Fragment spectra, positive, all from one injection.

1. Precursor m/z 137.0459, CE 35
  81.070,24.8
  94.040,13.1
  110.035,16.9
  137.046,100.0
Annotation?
Ion C5H5N4O+, likely [M+H]+ of C5H4N4O; structure open. Confidence 0.83. The spectrum may be mixed. tR 5.8 min.
Possible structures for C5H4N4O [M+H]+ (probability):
Allopurinol, Oc1ncnc2n[nH]cc12 (0.37)
3a,6-dihydropyrazolo[4,3-d]pyrimidin-7-one, O=C1NC=NC2C=NN=C12 (0.12)
Hypoxanthine, Oc1ncnc2nc[nH]c12 (0.05)
not listed (0.46)
Annotated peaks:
137.046 = C5H5N4O+ (precursor)
110.035 = C4H4N3O+ (HCN lost)
94.040 = C4H4N3+ (HNCO lost)

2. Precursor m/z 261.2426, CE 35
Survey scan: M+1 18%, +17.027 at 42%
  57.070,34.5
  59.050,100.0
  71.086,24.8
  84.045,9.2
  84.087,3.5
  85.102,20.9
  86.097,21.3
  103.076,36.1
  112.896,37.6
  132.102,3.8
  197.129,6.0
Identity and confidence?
Formula: undetermined. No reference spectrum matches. tR 5.8 min.

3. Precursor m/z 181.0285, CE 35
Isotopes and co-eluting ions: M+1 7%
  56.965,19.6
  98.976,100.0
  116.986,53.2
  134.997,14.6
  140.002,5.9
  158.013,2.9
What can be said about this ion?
Likely inorganic or metal-containing ion. Confidence 0.80. tR 5.8 min.

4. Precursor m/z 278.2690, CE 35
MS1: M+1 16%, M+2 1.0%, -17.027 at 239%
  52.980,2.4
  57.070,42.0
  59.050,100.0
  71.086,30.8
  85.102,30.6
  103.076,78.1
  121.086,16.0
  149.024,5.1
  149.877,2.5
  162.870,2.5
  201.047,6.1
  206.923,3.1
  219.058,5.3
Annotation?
[M+NH4]+ of C15H32O3; a weak lead is 1-[2-(2-methoxyethoxy)ethoxy]decane, CCCCCCCCCCOCCOCCOC or something close to it. Confidence 0.52. tR 5.8 min.
Possible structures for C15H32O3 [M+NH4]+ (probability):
1-[2-(2-methoxyethoxy)ethoxy]decane, CCCCCCCCCCOCCOCCOC (0.52)
2-(1-decoxypropan-2-yloxy)ethanol, CCCCCCCCCCOCC(C)OCCO (0.04)
not listed (0.44)
Annotated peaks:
121.086 = C5H13O3+ (C10H23N lost)
103.076 = C5H11O2+ (C10H25NO lost)
85.102 = C6H13+ (C9H23NO3 lost)
71.086 = C5H11+
59.050 = C3H7O+
57.070 = C4H9+

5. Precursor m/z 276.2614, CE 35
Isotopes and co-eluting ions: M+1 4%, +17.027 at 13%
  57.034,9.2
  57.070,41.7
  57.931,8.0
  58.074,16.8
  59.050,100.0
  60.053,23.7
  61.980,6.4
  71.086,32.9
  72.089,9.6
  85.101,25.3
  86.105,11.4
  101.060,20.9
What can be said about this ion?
Ion C16H35O3+, likely [M+H]+ of C16H34O3; structure open. What was isolated is the M+1 isotope of that ion. Confidence 0.92. tR 5.8 min.

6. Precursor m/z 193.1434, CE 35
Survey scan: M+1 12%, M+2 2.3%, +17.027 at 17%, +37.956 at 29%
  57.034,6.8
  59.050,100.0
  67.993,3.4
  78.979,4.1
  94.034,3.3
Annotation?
Ion C9H21O4+, likely [M+H]+ of C9H20O4; structure open. Confidence 0.72. tR 5.8 min.
Possible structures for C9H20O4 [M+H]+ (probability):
2-[2-(2-hydroxypropoxy)propoxy]propan-1-ol, CC(O)COC(C)COC(C)CO (0.30)
CC(CO)OCCCOCCCO (in silico) (0.03)
not listed (0.67)
Annotated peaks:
59.050 = C3H7O+ (C6H14O3 lost)
57.034 = C3H5O+ (C6H16O3 lost)

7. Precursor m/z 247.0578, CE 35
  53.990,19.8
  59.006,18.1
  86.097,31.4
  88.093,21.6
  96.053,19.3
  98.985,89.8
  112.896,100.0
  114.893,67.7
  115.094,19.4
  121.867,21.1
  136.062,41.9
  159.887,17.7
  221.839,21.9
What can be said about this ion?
Formula: undetermined. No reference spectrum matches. The spectrum may be mixed. tR 5.8 min.

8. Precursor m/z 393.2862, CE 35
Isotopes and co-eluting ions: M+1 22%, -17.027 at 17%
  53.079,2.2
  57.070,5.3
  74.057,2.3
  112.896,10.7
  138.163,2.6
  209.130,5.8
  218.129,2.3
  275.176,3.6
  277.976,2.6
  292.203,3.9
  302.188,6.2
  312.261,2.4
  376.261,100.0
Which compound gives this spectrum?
[M+NH4]+ of C21H33N3O3; a weak lead is CC(C)(C)C(=O)Nc1cc(NC(=O)C(C)(C)C)cc(NC(=O)C(C)(C)C)c1 or something close to it. Likely class: Benzene and substituted derivatives. Confidence 0.51. tR 5.8 min.
Possible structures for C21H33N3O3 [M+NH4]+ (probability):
CC(C)(C)C(=O)Nc1cc(NC(=O)C(C)(C)C)cc(NC(=O)C(C)(C)C)c1 (0.36)
not listed (0.64)
Annotated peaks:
376.261 = C21H34N3O3+ (NH3 lost)
209.130 = C11H17N2O2+ (C10H20N2O lost)
57.070 = C4H9+

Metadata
Sample origin: Vibrio cholerae
Mass spectrometer: Thermo Fusion Orbitrap
Sample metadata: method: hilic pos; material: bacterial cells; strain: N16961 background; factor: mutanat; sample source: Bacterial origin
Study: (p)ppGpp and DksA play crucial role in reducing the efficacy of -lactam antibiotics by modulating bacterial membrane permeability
